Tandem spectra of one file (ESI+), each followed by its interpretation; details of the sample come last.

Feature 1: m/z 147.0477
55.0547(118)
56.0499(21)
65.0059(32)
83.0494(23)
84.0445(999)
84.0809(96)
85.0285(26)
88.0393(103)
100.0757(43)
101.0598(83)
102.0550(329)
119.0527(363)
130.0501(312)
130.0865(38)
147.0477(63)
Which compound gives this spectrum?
Mass differences fit CO to 119.0527. Low-mass fragments fit 101.0598 C5H9O2+, 84.0445 C4H6NO+, 55.0547 C4H7+. Possible markers: 84.0445 (glutamate or glutamine fragment). Formula: undetermined. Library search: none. tR 29 s.

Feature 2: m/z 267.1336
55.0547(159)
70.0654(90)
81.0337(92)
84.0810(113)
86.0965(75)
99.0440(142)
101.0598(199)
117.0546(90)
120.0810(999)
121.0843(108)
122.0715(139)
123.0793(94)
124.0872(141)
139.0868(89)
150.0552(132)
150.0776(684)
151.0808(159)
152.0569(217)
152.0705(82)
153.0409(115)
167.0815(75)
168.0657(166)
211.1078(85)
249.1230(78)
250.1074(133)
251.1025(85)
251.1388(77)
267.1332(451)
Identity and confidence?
Mass differences fit NH3 to 250.1074. Fragments: 168.0657 C8H10NO3+, 120.0810 C8H10N+, 101.0598 C5H9O2+. Ion formula probably C13H19N2O4+. Estimated probability 0.56. tR 29 s.

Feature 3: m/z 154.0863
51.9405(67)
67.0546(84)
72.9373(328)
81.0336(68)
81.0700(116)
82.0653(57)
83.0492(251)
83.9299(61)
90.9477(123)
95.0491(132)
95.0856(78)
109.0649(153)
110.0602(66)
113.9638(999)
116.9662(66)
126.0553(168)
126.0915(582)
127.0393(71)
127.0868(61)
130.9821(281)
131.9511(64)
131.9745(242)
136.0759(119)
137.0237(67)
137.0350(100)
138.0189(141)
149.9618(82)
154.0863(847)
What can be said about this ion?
Mass differences fit H2O to 136.0759, CO to 126.0915, C2H4 to 126.0553, CH3NO to 109.0649. Main product ions: 126.0915 C7H12NO+, 83.0492 C5H7O+. Ion formula probably C8H12NO2+. tR 30 s.

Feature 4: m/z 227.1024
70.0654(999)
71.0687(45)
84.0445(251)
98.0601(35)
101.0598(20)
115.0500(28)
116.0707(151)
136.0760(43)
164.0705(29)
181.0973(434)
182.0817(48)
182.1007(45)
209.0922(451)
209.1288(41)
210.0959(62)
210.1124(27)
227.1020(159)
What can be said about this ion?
Mass differences fit H2O to 209.0922, CH2O2 to 181.0973. Fragments: 209.0922 C10H13N2O3+, 70.0654 C4H8N+. [M+H]+ of C10H14N2O4; probably Cyclo(Pro-Glu), O=C(O)CCC1NC(=O)C2CCCN2C1=O or a near isomer. Class: Carboxylic acids and derivatives. Estimated probability 0.74. tR 32 s.
Candidates for C10H14N2O4 [M+H]+, with the chance of each: Cyclo(Pro-Glu), O=C(O)CCC1NC(=O)C2CCCN2C1=O, p=0.74; not listed, p=0.26

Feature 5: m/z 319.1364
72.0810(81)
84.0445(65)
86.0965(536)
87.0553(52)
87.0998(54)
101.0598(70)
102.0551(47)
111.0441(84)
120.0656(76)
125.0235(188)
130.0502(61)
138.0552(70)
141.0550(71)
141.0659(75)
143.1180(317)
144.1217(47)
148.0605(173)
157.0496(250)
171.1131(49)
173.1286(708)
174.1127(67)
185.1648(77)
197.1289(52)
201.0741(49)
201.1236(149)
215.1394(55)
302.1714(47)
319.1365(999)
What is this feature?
Low-mass fragments fit 173.1286 C8H17N2O2+, 148.0605 C5H10NO4+, 143.1180 C7H15N2O+, 125.0235 C6H5O3+, 120.0656 C4H10NO3+, 111.0441 C6H7O2+, 86.0965 C5H12N+, 72.0810 C4H10N+. Possible markers: 86.0965 (leucine or isoleucine immonium). Candidate ion formulas, none certain: C10H19N6O6+ (score 0.08, explains 90%). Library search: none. tR 32 s.

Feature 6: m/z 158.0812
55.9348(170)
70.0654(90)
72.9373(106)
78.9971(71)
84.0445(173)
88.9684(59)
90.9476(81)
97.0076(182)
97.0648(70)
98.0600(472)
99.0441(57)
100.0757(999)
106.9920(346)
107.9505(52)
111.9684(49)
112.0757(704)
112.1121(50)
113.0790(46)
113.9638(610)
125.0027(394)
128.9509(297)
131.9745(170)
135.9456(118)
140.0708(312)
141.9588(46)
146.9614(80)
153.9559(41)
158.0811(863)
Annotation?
Mass differences fit H2O to 140.0708, CH2O2 to 112.0757, C2H4O2 to 98.0600. Fragment formulas: 112.0757 C6H10NO+, 100.0757 C5H10NO+, 98.0600 C5H8NO+. Ion C7H12NO3+, likely [M+H]+ of C7H11NO3; structure open. Estimated probability 0.80. tR 34 s.
Candidates for C7H11NO3 [M+H]+, with the chance of each: N-acetylproline, CC(=O)N1CCCC1C(=O)O, p=0.14; not listed, p=0.86

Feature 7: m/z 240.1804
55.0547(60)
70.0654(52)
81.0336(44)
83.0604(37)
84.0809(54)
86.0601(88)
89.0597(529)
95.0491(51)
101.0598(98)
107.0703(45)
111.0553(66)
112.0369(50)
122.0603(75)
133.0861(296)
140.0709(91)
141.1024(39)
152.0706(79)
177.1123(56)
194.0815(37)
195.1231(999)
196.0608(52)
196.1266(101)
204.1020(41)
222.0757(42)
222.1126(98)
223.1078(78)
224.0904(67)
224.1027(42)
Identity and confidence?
Mass differences fit C2H7N to 195.1231. Fragments: 195.1231 C8H19O5+, 89.0597 C4H9O2+. Ion C10H26NO5+, likely [M+NH4]+ of C10H22O5; structure open. Estimated probability 0.86. tR 34 s.
Candidates for C10H22O5 [M+NH4]+, with the chance of each: 3,6,9,12-Tetraoxatetradecan-1-ol, CCOCCOCCOCCOCCO, p=0.43; not listed, p=0.57

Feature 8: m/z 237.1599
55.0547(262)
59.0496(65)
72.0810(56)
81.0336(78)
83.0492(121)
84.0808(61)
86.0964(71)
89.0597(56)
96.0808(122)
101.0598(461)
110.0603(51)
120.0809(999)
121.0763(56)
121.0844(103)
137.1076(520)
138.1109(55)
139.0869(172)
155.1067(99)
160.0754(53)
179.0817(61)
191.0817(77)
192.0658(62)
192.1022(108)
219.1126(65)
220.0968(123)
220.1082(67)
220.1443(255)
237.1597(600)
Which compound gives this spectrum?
Mass differences fit C2H7N to 192.1022. Main product ions: 137.1076 C8H13N2+, 120.0809 C8H10N+, 101.0598 C5H9O2+, 55.0547 C4H7+. Ion C13H21N2O2+, likely [M+H]+ of C13H20N2O2; structure open. Estimated probability 0.73. tR 35 s.

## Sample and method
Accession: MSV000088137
